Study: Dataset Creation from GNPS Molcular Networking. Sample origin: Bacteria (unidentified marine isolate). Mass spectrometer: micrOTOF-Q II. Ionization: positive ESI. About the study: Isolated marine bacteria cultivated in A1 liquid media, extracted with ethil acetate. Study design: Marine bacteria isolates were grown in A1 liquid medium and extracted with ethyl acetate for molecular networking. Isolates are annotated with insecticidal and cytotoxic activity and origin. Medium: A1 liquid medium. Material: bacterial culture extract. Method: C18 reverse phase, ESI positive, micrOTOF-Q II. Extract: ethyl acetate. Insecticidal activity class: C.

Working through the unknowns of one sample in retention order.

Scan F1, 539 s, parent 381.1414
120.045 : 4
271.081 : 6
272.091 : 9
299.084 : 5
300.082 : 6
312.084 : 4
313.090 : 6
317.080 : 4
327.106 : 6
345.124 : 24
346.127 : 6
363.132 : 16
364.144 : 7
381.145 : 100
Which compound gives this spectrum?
Precursor loses H2O to 363.132, 3 H2O to 327.106. Ranked ion formulas (unconfirmed): C21H21N2O5+ (88% of fragment height). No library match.

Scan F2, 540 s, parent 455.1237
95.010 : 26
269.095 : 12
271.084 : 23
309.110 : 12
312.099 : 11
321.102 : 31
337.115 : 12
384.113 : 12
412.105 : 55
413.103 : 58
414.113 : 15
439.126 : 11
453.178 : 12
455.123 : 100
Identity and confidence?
Ranked ion formulas (unconfirmed): C18H23N4O8S+ (91% of fragment height). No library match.

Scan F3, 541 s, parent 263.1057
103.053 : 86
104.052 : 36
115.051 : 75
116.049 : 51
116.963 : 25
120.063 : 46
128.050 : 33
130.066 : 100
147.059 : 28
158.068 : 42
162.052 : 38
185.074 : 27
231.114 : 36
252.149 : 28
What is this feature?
By mass alone: 120.063 C4H10NO3+. Ranked ion formulas (unconfirmed): C10H19N2O4S+ (83% of fragment height). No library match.

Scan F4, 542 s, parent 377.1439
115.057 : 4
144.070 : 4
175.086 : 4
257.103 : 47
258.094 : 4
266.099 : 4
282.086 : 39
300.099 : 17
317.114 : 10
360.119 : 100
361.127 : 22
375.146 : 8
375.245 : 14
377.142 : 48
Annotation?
[M+H]+ of C17H20N4O6, probably Riboflavin, Cc1cc2nc3c(=O)[nH]c(=O)nc-3n(CC(O)C(O)C(O)CO)c2cc1C. Class: Pteridines and derivatives. Estimated probability 0.72.
Assigned peaks: 377.142: precursor; 360.119: C17H18N3O6+ loss of NH3; 317.114: C16H17N2O5+ loss of CH4N2O; 300.099: C15H14N3O4+ loss of C2H7NO2; 282.086: C15H12N3O3+ loss of C2H9NO3; 258.094: C11H16NO6+ loss of C6H5N3; 175.086: C10H11N2O+
Candidates for C17H20N4O6 [M+H]+, with the chance of each: Riboflavin, Cc1cc2nc3c(=O)[nH]c(=O)nc-3n(CC(O)C(O)C(O)CO)c2cc1C: 0.72; Cc1cc(CC(O)C(O)C(O)CO)c2nc3[nH]c(=O)[nH]c(=O)c3nc2c1C: 0.05; other: 0.23

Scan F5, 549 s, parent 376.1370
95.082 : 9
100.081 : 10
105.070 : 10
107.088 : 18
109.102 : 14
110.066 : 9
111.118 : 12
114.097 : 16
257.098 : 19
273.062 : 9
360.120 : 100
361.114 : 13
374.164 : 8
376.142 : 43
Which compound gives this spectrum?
By mass alone: 111.118 C8H15+, 109.102 C8H13+. No formula scored well. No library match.

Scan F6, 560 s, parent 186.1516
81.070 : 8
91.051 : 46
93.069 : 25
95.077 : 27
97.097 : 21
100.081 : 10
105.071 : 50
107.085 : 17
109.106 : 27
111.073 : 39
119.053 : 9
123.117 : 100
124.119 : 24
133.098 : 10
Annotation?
By mass alone: 123.117 C9H15+. No formula scored well. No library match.

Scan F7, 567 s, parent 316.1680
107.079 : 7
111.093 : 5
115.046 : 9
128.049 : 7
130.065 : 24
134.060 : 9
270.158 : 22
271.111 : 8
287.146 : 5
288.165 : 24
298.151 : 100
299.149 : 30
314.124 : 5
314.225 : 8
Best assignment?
Tentative composition C17H22N3O3+. Estimated probability 0.62.
Assigned peaks: 298.151: C17H20N3O2+ loss of H2O; 270.158: C16H20N3O+ loss of CH2O2; 134.060: C8H8NO+ loss of C9H14N2O2; 130.065: C9H8N+ loss of C8H14N2O3; 128.049: C9H6N+ loss of C8H16N2O3; 111.093: C6H11N2+

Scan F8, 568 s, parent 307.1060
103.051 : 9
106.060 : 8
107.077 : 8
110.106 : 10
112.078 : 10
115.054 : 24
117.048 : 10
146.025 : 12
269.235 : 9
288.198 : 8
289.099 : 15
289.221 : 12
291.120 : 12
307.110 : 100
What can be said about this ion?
Ranked ion formulas (unconfirmed): C18H15N2O3+ (34% of fragment height). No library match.

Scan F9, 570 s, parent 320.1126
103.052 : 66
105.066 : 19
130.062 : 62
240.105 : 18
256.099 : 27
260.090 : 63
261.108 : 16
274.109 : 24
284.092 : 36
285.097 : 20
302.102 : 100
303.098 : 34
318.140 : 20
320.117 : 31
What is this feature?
Tentative composition C16H18NO6+. Estimated probability 0.58.
Assigned peaks: 302.102: C16H16NO5+ loss of H2O; 284.092: C16H14NO4+ loss of 2 H2O; 274.109: C15H16NO4+ loss of CH2O2; 261.108: C15H17O4+ loss of CHNO2; 260.090: C14H14NO4+ loss of C2H4O2; 103.052: C8H7+

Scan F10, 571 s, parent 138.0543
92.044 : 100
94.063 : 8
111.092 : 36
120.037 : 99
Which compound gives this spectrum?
Tentative composition C7H8NO2+. Much of the strong signal is not assigned to this ion.

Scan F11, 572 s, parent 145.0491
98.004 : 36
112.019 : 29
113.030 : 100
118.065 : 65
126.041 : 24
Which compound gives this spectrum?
Tentative composition C6H9O4+. Much of the strong signal is not assigned to this ion.

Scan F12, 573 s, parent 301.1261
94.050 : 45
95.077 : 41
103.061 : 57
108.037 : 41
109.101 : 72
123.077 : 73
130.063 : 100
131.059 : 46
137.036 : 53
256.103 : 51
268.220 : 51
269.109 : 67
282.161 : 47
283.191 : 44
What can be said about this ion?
Precursor loses CH3NO to 256.103. No formula scored well. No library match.

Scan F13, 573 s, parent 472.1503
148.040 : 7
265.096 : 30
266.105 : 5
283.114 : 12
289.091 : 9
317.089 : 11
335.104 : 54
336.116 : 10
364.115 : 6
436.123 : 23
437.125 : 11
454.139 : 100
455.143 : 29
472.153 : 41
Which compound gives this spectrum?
Tentative composition C26H22N3O6+. Estimated probability 0.60.
Assigned peaks: 472.153: precursor; 454.139: C26H20N3O5+ loss of H2O; 436.123: C26H18N3O4+ loss of 2 H2O; 364.115: C21H18NO5+ loss of C5H4N2O; 317.089: C19H13N2O3+ loss of C7H9NO3; 265.096: C16H13N2O2+; 148.040: C8H6NO2+

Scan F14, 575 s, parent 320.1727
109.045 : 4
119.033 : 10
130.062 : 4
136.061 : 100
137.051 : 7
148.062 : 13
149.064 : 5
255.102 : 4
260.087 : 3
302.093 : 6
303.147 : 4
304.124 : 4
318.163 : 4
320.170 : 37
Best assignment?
Tentative composition C15H22N5O3+. Estimated probability 0.58.
Assigned peaks: 303.147: C15H19N4O3+ loss of NH3; 148.062: C6H6N5+ loss of C9H16O3; 136.061: C5H6N5+ loss of C10H16O3; 119.033: C5H3N4+
Candidates for C15H21N5O3 [M+H]+, with the chance of each: CC(C)=CCNc1ncnc2c1ncn2C1CC(O)C(CO)O1: 0.29; 5  -Deoxy-deoxyzeatin riboside, CC(C)=CCNc1ncnc2c1ncn2C1OC(C)C(O)C1O: 0.03; CC(C)=CCNc1ncnc2c1ncn2C1OC(CO)CC1O: 0.03; other: 0.65

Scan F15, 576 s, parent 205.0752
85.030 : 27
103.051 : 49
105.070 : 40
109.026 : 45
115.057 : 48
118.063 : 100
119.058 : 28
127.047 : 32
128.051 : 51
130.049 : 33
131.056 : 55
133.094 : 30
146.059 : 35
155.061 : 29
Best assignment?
By mass alone: 85.030 C4H5O2+. No formula scored well. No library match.

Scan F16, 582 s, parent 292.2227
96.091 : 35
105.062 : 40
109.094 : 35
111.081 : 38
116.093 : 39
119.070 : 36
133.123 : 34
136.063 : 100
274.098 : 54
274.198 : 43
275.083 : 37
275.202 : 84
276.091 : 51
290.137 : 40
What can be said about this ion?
By mass alone: 133.123 C7H17O2+. No formula scored well. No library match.

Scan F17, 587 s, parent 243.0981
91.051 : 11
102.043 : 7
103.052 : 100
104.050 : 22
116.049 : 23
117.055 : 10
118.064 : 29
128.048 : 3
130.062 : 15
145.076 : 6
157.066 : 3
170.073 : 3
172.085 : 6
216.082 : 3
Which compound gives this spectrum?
Ranked ion formulas (unconfirmed): C10H15N2O5+ (86% of fragment height). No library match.

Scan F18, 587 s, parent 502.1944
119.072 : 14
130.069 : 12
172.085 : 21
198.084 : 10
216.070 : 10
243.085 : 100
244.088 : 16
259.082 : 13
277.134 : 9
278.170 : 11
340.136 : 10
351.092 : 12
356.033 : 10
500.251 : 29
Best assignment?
Precursor loses C6H10O5 to 340.136. No formula scored well. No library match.

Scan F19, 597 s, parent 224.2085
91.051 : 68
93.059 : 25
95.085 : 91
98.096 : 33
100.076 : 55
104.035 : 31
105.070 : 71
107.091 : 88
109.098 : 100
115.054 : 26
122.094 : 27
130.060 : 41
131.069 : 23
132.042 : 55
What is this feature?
No formula scored well. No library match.

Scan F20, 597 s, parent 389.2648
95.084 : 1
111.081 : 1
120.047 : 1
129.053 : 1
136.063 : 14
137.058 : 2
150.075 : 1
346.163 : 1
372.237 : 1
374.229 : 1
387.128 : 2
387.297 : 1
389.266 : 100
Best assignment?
Ranked ion formulas (unconfirmed): C19H37N2O6+ (67% of fragment height). The first would be C19H36N2O6 as [M+H]+. Assuming C19H37N2O6+: peaks explained: 372.237 C19H34NO6+, 137.058 C8H9O2+, 111.081 C7H11O+, 95.084 C7H11+. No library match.

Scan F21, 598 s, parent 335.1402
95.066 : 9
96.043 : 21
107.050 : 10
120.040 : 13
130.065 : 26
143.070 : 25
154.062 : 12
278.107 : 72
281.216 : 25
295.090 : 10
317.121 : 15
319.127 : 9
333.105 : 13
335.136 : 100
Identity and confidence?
No formula scored well. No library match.

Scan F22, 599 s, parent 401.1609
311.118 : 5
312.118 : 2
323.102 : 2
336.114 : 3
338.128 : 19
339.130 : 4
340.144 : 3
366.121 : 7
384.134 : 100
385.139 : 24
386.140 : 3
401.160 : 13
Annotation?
Tentative composition C23H21N4O3+. Estimated probability 0.61.
Assigned peaks: 401.160: precursor; 384.134: C23H18N3O3+ loss of NH3; 366.121: C23H16N3O2+ loss of H2O + NH3; 338.128: C22H16N3O+ loss of CH5NO2; 311.118: C21H15N2O+ loss of C2H6N2O2

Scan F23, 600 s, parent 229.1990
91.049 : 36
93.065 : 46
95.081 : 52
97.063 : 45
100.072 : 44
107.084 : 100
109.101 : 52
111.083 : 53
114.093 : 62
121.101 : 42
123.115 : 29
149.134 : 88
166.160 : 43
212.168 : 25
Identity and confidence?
No formula scored well. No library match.

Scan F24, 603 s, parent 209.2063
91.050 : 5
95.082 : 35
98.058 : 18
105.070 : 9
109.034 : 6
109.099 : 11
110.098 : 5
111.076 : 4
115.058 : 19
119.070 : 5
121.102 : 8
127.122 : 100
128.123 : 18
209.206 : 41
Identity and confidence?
No formula scored well. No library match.

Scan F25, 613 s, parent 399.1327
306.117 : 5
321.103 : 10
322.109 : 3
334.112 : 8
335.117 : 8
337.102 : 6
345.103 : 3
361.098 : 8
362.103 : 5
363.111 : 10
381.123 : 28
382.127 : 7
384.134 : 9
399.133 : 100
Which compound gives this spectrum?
Precursor loses H2O to 381.123, 2 H2O to 363.111, CH2O2 + H2O to 335.117. Ranked ion formulas (unconfirmed): C24H19N2O4+ (86% of fragment height). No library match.

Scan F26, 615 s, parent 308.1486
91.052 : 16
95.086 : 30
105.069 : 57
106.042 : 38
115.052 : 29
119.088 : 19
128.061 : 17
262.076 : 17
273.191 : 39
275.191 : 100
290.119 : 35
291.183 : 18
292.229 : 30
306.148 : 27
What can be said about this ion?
Precursor loses C8H13NO5 to 105.069. By mass alone: 95.086 C7H11+. No formula scored well. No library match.

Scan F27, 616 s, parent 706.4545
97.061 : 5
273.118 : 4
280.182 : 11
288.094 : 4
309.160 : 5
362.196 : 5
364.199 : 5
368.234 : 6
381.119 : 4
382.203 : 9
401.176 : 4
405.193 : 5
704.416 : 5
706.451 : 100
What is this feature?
Ranked ion formulas (unconfirmed): C39H64NO10+ (85% of fragment height). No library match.

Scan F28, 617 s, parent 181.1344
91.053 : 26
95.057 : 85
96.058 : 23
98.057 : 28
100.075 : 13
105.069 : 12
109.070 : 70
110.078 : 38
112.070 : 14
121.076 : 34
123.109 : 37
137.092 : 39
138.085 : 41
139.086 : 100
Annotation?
Tentative composition C10H17N2O+. Much of the strong signal is not assigned to this ion.

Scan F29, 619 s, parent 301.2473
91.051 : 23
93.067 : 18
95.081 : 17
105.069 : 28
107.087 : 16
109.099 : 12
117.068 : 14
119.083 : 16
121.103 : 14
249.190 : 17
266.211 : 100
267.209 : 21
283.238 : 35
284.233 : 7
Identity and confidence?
Tentative composition C16H33N2O3+. Estimated probability 0.60.
Assigned peaks: 283.238: C16H31N2O2+ loss of H2O; 266.211: C16H28NO2+ loss of H2O + NH3; 119.083: C4H11N2O2+ loss of C12H22O; 117.068: C9H9+ loss of C7H24N2O3; 109.099: C8H13+ loss of C8H20N2O3; 107.087: C8H11+ loss of C8H22N2O3; 105.069: C8H9+ loss of C8H24N2O3; 93.067: C2H9N2O2+; 91.051: C2H7N2O2+
